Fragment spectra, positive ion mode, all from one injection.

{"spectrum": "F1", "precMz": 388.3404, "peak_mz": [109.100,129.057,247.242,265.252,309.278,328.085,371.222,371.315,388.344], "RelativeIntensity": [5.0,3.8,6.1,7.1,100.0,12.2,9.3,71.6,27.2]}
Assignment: Mass differences fit NH3 to 371.315. Assigned ions: 371.315 C22H43O4+, 309.278 C20H37O2+. [M+NH4]+ of C22H42O4; a weak lead is 2-(2-hydroxyethoxy)ethyl (Z)-octadec-9-enoate, CCCCCCCCC=CCCCCCCCC(=O)OCCOCCO or something close to it. Likely class: Fatty Acyls. RT = 3.3 min.
Structure candidates for C22H42O4 [M+NH4]+, most likely first: 2-(2-hydroxyethoxy)ethyl (Z)-octadec-9-enoate, CCCCCCCCC=CCCCCCCCC(=O)OCCOCCO, p=58%; other, p=42%

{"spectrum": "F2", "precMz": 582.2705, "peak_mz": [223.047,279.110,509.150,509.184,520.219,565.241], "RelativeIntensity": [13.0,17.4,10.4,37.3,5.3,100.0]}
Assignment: Formula candidates: C30H40ClF3N3O3+ (score 0.14, explains 89%). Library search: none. RT = 3.4 min

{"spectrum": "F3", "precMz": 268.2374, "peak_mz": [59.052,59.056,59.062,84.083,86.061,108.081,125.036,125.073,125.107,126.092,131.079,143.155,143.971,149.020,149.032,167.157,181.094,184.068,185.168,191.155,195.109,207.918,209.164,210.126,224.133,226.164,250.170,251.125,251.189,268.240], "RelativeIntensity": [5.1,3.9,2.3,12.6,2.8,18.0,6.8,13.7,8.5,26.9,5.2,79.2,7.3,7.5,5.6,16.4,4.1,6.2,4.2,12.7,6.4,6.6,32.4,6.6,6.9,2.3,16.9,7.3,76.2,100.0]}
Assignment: Mass differences fit C3H9N to 209.164. Small ions: 143.155 C8H19N2+, 126.092 C7H12NO+, 108.081 C7H10N+. No confident formula. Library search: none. RT = 3.4 min

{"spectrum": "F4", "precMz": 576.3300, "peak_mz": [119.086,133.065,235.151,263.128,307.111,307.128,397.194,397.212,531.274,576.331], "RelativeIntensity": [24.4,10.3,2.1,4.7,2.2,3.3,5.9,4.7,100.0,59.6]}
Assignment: Mass differences fit C2H7N to 531.274. Small ions: 119.086 C9H11+. No confident formula. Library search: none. RT = 3.4 min

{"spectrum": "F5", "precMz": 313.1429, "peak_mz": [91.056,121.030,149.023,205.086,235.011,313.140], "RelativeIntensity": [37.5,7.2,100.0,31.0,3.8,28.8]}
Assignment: Assigned ions: 205.086 C12H13O3+, 149.023 C8H5O3+. [M+H]+ of C19H20O4; probably Benzyl butyl phthalate, CCCCOC(=O)c1ccccc1C(=O)OCc1ccccc1 or a near isomer. RT = 3.5 min.
Structure candidates for C19H20O4 [M+H]+, most likely first: Benzyl butyl phthalate, CCCCOC(=O)c1ccccc1C(=O)OCc1ccccc1, p=45%; other, p=55%

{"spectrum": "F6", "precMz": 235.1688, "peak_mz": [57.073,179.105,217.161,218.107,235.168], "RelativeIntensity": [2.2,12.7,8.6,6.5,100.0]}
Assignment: Ion formula probably C15H23O2+. This spectrum alone may not be enough to confirm it. RT = 3.5 min

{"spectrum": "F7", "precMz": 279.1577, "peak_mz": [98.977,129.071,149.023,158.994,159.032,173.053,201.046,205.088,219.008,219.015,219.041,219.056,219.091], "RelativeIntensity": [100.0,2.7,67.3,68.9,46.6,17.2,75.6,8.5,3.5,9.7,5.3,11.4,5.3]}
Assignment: Likely calcium adduct ion: CaC10H27N2O4+. RT = 3.6 min

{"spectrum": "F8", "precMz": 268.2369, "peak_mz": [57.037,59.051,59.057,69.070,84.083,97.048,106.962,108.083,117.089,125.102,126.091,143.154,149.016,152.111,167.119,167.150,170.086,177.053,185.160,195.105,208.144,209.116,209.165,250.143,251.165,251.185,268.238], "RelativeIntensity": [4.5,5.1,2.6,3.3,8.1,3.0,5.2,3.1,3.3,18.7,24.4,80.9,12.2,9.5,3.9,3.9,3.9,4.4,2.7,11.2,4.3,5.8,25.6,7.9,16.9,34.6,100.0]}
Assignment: Mass differences fit C3H9N to 209.165. Small ions: 143.154 C8H19N2+. No confident formula. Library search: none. RT = 3.9 min

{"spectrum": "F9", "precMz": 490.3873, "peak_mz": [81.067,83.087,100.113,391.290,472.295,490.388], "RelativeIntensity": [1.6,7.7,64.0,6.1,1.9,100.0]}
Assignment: Ion C30H52NO4+, likely [M+H]+ of C30H51NO4; structure open. RT = 3.9 min

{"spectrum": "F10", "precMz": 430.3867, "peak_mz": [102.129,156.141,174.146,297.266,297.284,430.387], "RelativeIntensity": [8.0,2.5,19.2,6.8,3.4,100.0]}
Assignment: Ion formula probably C25H52NO4+. RT = 3.9 min

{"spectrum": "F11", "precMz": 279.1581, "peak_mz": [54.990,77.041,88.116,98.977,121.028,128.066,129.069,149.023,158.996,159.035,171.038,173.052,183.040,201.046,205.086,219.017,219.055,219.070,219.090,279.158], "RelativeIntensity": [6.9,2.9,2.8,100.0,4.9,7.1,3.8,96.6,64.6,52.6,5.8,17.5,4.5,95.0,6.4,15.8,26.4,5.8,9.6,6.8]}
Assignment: Ion formula probably C16H23O4+. May be an in-source fragment. Some main peaks are unassigned, so the spectrum may be mixed. RT = 4.0 min

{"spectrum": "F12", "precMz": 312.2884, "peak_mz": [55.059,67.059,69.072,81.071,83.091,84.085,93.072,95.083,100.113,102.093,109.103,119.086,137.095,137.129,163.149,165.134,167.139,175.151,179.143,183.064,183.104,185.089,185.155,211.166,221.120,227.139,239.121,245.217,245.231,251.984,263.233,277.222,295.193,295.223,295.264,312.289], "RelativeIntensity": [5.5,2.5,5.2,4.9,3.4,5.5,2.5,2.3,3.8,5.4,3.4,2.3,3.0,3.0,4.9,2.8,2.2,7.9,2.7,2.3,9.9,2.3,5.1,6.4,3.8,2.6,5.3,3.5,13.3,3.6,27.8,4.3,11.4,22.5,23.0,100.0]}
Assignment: Mass differences fit NH3 to 295.264. Main product ions: 295.264 C19H35O2+, 185.155 C11H21O2+, 163.149 C12H19+, 119.086 C9H11+, 100.113 C6H14N+, 81.071 C6H9+. Composition C19H38NO2+; not identified further. RT = 4.1 min

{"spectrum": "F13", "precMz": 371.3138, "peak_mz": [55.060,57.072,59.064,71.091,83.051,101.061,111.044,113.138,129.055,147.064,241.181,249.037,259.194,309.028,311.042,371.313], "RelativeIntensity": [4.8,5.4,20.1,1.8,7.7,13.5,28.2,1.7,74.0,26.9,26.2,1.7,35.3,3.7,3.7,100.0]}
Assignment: Small ions: 129.055 C6H9O3+, 101.061 C5H9O2+. No confident formula. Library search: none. RT = 4.1 min

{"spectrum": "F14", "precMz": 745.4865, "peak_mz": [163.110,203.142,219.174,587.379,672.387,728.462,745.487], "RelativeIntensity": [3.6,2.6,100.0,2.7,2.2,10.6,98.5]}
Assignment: Mass differences fit NH3 to 728.462. [M+NH4]+ of C44H61N3O6; best candidate, uncertain: CC(C)(C)c1cc(Cn2c(=O)n(Cc3cc(C(C)(C)C)c(O)c(C(C)(C)C)c3)c(=O)n(Cc3cc(C(C)(C)C)c(O)c(C(C)(C)C)c3)c2=O)ccc1O. Likely class: Benzene and substituted derivatives. RT = 4.2 min.
Structure candidates for C44H61N3O6 [M+NH4]+, most likely first: CC(C)(C)c1cc(Cn2c(=O)n(Cc3cc(C(C)(C)C)c(O)c(C(C)(C)C)c3)c(=O)n(Cc3cc(C(C)(C)C)c(O)c(C(C)(C)C)c3)c2=O)ccc1O, p=67%; other, p=33%

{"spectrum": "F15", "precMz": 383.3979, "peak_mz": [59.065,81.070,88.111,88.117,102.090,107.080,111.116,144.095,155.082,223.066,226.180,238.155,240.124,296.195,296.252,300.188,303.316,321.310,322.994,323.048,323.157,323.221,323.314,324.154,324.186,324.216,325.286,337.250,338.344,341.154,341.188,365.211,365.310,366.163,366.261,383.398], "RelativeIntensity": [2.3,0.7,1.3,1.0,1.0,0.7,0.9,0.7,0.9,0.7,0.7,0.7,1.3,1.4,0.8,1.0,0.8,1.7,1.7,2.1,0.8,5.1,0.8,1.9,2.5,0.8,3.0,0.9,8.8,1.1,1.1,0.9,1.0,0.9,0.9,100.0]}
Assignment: Mass differences fit C2H7N to 338.344. Small ions: 81.070 C6H9+. No confident formula. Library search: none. RT = 4.4 min

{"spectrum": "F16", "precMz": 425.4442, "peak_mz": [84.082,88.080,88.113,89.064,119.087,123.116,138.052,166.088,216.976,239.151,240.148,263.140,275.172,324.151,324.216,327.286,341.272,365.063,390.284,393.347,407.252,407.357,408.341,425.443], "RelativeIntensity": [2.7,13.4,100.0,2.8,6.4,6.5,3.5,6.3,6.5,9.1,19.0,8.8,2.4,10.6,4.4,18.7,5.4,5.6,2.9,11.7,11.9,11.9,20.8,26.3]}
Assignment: Small ions: 123.116 C9H15+, 119.087 C9H11+, 88.113 C5H14N+. No confident formula. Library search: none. RT = 4.4 min

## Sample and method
Source: Homo sapiens
Treatment: vehicle control (untreated)
Method: positive ion mode
Material: white adipose tissue
Data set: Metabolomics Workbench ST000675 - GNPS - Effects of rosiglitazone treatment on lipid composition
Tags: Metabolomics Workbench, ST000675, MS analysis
